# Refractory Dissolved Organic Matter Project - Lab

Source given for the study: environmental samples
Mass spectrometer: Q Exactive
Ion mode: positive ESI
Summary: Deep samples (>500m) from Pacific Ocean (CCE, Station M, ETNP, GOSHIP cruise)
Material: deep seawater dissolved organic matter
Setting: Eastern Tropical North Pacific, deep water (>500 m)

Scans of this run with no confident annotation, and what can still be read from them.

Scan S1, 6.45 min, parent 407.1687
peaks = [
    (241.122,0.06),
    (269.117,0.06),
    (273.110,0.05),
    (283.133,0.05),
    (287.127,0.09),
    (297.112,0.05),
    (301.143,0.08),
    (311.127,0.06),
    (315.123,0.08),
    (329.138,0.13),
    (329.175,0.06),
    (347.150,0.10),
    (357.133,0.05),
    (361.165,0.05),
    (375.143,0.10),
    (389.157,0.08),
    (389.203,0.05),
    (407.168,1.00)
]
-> Likely formula C21H26O8 ([M+H]+, ion C21H27O8+).
Fragment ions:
- 241.122 C16H17O2+
- 269.117 C17H17O3+
- 273.110 C16H17O4+
- 283.133 C18H19O3+
- 287.127 C17H19O4+
- 297.112 C18H17O4+
- 301.143 C18H21O4+
- 311.127 C19H19O4+ (loss of C2H8O4)
- 315.123 C18H19O5+ (loss of C3H8O3)
- 329.138 C19H21O5+ (loss of C2H6O3)
- 329.175 C20H25O4+ (loss of CH2O4)
- 357.133 C20H21O6+ (loss of CH6O2)
- 361.165 C20H25O6+ (loss of CH2O2)
- 375.143 C20H23O7+ (loss of CH4O)
- 389.157 C21H25O7+ (loss of H2O)
- 407.168 precursor

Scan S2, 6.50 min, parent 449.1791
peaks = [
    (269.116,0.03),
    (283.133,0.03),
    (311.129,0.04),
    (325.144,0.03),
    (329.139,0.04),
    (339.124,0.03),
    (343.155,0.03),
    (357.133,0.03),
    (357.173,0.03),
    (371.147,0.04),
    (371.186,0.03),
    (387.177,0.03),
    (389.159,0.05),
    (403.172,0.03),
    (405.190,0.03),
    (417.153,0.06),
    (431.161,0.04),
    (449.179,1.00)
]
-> Ion formula C23H29O9+; adduct and structure open. A better scan would help confirm this.
Candidates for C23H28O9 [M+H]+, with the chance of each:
- 12% C=C(C)C1CC(OC(C)=O)C23OC2C(CC(C)(O)C=C2C=C(C=O)C(OC)(C1)O2)OC3=O
- 88% something else
Fragment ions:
- 269.116 C17H17O3+
- 283.133 C18H19O3+
- 329.139 C19H21O5+
- 357.133 C20H21O6+ (loss of C3H8O3)
- 371.147 C21H23O6+ (loss of C2H6O3)
- 387.177 C22H27O6+ (loss of CH2O3)
- 389.159 C21H25O7+ (loss of C2H4O2)
- 403.172 C22H27O7+ (loss of CH2O2)
- 405.190 C22H29O7+ (loss of CO2)
- 417.153 C22H25O8+ (loss of CH4O)
- 449.179 precursor

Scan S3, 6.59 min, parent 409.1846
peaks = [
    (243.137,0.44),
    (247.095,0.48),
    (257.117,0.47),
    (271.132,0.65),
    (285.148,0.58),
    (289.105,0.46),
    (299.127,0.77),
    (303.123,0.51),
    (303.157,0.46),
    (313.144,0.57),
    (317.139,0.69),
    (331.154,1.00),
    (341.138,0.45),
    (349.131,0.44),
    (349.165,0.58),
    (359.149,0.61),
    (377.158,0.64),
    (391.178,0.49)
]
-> Precursor loses CH4O to 377.158.

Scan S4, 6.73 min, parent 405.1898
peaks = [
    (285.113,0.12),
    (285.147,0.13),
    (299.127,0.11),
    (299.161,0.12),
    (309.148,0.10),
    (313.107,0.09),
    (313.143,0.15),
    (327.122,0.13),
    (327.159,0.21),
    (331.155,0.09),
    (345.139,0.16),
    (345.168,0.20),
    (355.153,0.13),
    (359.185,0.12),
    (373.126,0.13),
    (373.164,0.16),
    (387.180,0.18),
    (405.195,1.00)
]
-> Precursor loses H2O to 387.180, CH4O to 373.164, C2H4O2 to 345.168.

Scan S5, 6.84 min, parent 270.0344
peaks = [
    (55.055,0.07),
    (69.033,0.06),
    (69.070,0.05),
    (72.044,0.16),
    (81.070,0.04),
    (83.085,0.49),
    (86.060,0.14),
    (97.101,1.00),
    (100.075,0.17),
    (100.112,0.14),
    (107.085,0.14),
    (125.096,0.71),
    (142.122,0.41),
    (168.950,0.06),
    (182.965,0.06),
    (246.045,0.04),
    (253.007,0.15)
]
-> Precursor loses NH3 to 253.007. Tentative formulas, best first: C12H13ClNO2S+, score 0.88. The first would be C12H12ClNO2S as [M+H]+. Under C12H13ClNO2S+: peaks explained: 253.007 C12H10ClO2S+, 182.965 C8H4ClOS+, 107.085 C8H11+, 100.075 C5H10NO+, 86.060 C4H8NO+, 83.085 C6H11+, 81.070 C6H9+, 72.044 C3H6NO+, 69.070 C5H9+, 69.033 C4H5O+, 55.055 C4H7+.

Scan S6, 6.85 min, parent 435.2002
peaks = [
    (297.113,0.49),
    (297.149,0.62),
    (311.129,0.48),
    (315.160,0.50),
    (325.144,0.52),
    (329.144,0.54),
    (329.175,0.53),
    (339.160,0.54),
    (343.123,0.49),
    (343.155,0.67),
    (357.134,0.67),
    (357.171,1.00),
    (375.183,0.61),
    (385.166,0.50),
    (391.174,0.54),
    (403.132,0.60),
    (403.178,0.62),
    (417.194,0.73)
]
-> Ion formula C23H31O8+; adduct and structure open. A better scan would help confirm this.

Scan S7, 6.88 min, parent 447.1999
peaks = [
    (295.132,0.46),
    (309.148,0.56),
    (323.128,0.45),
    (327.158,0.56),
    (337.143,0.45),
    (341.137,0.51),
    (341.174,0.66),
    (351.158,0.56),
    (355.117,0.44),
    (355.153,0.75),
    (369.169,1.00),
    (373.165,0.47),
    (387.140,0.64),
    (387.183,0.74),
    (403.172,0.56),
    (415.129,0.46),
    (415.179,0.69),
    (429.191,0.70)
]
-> Likely formula C24H30O8 ([M+H]+, ion C24H31O8+). A better scan would help confirm this.
Candidates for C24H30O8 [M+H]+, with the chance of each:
- 33% COC(=O)C1C(O)C2=CC(=O)CCC2(C)C23OC2CC2(C)C(CCC24CC(O)C(=O)O4)C13
- 4% COC(=O)C1C(=O)C2CC(=O)CCC2(C)C23OC2CC2(C)C(CCC24CC(O)C(=O)O4)C13
- 63% something else
Fragment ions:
- 295.132 C19H19O3+
- 309.148 C20H21O3+
- 327.158 C20H23O4+
- 337.143 C21H21O4+
- 341.137 C20H21O5+
- 341.174 C21H25O4+
- 351.158 C22H23O4+ (loss of C2H8O4)
- 355.153 C21H23O5+ (loss of C3H8O3)
- 369.169 C22H25O5+ (loss of C2H6O3)
- 373.165 C21H25O6+ (loss of C3H6O2)
- 429.191 C24H29O7+ (loss of H2O)

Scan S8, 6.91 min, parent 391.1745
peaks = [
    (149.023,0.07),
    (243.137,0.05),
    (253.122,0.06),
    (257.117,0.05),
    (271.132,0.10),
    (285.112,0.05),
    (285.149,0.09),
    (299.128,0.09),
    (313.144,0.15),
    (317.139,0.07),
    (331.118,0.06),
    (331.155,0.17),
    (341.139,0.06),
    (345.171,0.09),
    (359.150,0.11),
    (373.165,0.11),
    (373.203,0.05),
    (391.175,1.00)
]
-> Likely formula C21H26O7 ([M+H]+, ion C21H27O7+).

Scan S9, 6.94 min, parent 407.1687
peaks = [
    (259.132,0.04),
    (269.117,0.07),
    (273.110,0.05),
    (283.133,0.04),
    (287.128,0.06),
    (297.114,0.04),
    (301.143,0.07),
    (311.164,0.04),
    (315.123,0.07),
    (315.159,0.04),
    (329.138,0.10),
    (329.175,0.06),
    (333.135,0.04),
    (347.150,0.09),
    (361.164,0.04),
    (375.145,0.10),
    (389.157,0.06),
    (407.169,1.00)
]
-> Likely formula C21H26O8 ([M+H]+, ion C21H27O8+).
Fragment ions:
- 259.132 C16H19O3+
- 269.117 C17H17O3+
- 283.133 C18H19O3+
- 287.128 C17H19O4+
- 301.143 C18H21O4+
- 311.164 C20H23O3+ (loss of CH4O5)
- 315.123 C18H19O5+ (loss of C3H8O3)
- 315.159 C19H23O4+ (loss of C2H4O4)
- 329.138 C19H21O5+ (loss of C2H6O3)
- 329.175 C20H25O4+ (loss of CH2O4)
- 361.164 C20H25O6+ (loss of CH2O2)
- 389.157 C21H25O7+ (loss of H2O)
- 407.169 precursor

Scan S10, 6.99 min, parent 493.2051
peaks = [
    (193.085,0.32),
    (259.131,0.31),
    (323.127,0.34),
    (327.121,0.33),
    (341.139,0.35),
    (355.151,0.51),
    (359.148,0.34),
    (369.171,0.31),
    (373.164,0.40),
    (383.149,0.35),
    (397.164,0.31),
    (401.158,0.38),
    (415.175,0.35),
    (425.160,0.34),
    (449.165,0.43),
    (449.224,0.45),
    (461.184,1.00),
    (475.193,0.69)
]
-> Precursor loses H2O to 475.193.

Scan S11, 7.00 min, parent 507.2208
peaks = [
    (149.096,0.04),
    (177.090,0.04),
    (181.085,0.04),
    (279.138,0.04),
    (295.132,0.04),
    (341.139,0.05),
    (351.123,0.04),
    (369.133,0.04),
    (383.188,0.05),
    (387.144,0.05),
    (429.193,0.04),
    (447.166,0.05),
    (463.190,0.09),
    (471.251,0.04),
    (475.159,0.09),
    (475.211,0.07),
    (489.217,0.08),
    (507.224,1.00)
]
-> Best ion formula, uncertain: C26H35O10+.

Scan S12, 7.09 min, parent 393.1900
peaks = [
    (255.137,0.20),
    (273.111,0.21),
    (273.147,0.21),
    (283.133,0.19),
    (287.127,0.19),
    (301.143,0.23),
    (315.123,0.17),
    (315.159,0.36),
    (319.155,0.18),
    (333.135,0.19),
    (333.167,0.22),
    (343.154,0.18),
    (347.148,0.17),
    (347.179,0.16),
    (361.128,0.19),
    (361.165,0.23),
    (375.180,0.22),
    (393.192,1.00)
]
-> Likely formula C21H28O7 ([M+H]+, ion C21H29O7+).
Fragment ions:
- 255.137 C17H19O2+
- 273.111 C16H17O4+
- 273.147 C17H21O3+
- 283.133 C18H19O3+
- 287.127 C17H19O4+
- 301.143 C18H21O4+ (loss of C3H8O3)
- 315.159 C19H23O4+ (loss of C2H6O3)
- 347.148 C19H23O6+ (loss of C2H6O)
- 375.180 C21H27O6+ (loss of H2O)
- 393.192 precursor

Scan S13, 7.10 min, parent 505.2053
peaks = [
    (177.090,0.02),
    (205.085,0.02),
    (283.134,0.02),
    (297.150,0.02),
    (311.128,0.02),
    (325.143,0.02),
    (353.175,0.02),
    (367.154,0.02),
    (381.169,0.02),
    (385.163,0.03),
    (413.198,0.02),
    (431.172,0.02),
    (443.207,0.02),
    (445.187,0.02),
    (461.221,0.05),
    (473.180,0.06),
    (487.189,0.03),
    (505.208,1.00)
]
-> Best ion formula, uncertain: C26H33O10+.
Fragment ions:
- 177.090 C11H13O2+
- 205.085 C12H13O3+
- 325.143 C20H21O4+
- 353.175 C22H25O4+
- 367.154 C22H23O5+
- 381.169 C23H25O5+
- 385.163 C22H25O6+
- 443.207 C25H31O7+ (loss of CH2O3)
- 473.180 C25H29O9+ (loss of CH4O)
- 505.208 precursor

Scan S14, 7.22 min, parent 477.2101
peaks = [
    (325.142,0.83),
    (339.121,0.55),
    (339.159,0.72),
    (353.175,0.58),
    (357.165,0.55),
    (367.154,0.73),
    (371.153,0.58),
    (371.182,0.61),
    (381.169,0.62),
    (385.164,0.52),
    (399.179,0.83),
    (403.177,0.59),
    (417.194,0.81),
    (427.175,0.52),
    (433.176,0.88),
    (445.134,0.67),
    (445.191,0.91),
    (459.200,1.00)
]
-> Ion formula C25H33O9+; adduct and structure open. A better scan would help confirm this.
Fragment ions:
- 325.142 C20H21O4+
- 339.159 C21H23O4+
- 353.175 C22H25O4+
- 367.154 C22H23O5+
- 381.169 C23H25O5+ (loss of C2H8O4)
- 385.164 C22H25O6+ (loss of C3H8O3)
- 399.179 C23H27O6+ (loss of C2H6O3)
- 427.175 C24H27O7+ (loss of CH6O2)
- 459.200 C25H31O8+ (loss of H2O)

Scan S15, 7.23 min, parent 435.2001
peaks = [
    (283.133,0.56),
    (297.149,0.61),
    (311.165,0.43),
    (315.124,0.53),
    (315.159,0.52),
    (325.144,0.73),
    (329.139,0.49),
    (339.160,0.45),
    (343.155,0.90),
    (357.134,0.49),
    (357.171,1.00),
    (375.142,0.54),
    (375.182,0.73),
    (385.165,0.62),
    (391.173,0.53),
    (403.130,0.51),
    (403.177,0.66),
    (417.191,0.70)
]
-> Likely formula C23H30O8 ([M+H]+, ion C23H31O8+).

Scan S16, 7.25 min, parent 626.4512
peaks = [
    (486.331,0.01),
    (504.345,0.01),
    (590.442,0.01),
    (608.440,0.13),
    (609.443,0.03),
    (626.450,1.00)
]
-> Likely formula C37H59N3O5 ([M+H]+, ion C37H60N3O5+).
Candidates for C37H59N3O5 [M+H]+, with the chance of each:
- 38% CCCCCC1C=CC(CCCCCC(C(=O)O)C(O)CCC2(O)CC(CC3=CCNC(N)=C3)CC2Cc2ccc[nH]2)C(O)C1
- 7% CCCCCC1C=CC(CCCCCC(C(=O)O)C(O)C2C=CC3C(Cc4ccnc(N)c4)C(CNCC)CC3(O)C2)C(O)C1
- 55% something else
Fragment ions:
- 486.331 C28H44N3O4+
- 608.440 C37H58N3O4+ (loss of H2O)
- 626.450 precursor

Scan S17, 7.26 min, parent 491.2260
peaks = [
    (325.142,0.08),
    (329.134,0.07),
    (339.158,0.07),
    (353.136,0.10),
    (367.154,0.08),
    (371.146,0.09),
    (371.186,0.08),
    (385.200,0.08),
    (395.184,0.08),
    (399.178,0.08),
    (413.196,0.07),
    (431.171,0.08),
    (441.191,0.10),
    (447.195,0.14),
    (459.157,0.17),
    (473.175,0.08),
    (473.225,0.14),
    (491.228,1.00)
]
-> Best ion formula, uncertain: C26H35O9+. A better scan would help confirm this.

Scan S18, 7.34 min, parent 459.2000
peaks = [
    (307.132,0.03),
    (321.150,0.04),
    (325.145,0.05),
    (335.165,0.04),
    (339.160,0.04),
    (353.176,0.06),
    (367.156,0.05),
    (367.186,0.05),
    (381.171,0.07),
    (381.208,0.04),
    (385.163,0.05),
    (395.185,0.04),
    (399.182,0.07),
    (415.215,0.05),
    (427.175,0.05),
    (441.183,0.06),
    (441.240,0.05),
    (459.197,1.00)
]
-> Best ion formula, uncertain: C25H31O8+. A better scan would help confirm this.

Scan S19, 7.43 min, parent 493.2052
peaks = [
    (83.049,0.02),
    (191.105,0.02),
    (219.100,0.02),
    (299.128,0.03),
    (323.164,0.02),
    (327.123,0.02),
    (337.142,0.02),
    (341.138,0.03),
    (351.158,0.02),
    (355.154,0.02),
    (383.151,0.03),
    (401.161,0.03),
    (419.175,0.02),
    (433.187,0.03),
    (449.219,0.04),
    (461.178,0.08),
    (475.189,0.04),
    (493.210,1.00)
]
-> Precursor loses CH4O to 461.178. Small ions: 83.049 C5H7O+.

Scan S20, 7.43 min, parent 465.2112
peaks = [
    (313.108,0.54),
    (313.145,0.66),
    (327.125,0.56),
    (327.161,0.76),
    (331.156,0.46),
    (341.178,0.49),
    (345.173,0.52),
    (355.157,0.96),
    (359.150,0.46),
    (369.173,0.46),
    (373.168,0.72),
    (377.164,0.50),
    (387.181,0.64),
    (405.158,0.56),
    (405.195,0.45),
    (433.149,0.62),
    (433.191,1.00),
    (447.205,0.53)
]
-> Best ion formula, uncertain: C24H33O9+. A better scan would help confirm this.

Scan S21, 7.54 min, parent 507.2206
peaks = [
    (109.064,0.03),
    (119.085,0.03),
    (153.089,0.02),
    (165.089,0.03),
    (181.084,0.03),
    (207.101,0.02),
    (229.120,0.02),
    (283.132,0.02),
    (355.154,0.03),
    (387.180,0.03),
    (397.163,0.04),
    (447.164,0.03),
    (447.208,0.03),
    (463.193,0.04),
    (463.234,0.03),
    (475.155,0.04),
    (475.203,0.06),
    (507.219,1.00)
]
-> Best ion formula, uncertain: C26H35O10+. A better scan would help confirm this.
Fragment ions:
- 109.064 C7H9O+
- 119.085 C9H11+
- 207.101 C12H15O3+
- 283.132 C18H19O3+
- 355.154 C21H23O5+
- 387.180 C22H27O6+
- 397.163 C23H25O6+
- 447.164 C23H27O9+ (loss of C3H8O)
- 463.193 C24H31O9+ (loss of C2H4O)
- 507.219 precursor

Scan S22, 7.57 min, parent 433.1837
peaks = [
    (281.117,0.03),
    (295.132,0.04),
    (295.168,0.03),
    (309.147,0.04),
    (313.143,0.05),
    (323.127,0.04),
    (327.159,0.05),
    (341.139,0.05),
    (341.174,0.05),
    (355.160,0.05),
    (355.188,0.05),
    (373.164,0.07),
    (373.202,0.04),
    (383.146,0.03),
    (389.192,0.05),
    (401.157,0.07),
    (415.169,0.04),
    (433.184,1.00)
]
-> Likely formula C23H28O8 ([M+H]+, ion C23H29O8+).
Fragment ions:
- 281.117 C18H17O3+
- 295.132 C19H19O3+
- 295.168 C20H23O2+
- 309.147 C20H21O3+
- 313.143 C19H21O4+
- 323.127 C20H19O4+
- 327.159 C20H23O4+
- 341.139 C20H21O5+ (loss of C3H8O3)
- 341.174 C21H25O4+ (loss of C2H4O4)
- 355.188 C22H27O4+ (loss of CH2O4)
- 373.164 C21H25O6+ (loss of C2H4O2)
- 383.146 C22H23O6+ (loss of CH6O2)
- 401.157 C22H25O7+ (loss of CH4O)
- 433.184 precursor

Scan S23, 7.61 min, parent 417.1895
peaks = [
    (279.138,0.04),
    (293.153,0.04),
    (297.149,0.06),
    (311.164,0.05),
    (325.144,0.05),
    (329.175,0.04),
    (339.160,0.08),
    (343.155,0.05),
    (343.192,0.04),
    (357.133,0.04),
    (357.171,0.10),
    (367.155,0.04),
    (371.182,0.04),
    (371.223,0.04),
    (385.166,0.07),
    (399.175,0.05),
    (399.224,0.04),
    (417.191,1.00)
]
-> Best ion formula, uncertain: C23H29O7+. Another ion of the same compound would help confirm this.

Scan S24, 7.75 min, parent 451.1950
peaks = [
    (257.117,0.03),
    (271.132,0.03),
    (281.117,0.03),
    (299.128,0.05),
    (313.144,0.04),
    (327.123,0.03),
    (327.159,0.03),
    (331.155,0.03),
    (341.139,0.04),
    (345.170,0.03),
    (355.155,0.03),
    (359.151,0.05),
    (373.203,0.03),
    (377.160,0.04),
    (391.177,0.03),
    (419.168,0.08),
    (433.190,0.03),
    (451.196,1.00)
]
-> Best ion formula, uncertain: C23H31O9+.

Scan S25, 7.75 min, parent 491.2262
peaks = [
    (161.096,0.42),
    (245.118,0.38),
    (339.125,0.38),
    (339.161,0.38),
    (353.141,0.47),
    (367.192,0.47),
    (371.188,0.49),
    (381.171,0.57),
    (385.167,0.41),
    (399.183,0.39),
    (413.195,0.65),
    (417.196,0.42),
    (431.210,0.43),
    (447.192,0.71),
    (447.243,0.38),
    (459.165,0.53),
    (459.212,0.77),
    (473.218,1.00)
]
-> Best ion formula, uncertain: C26H35O9+. A better scan would help confirm this.
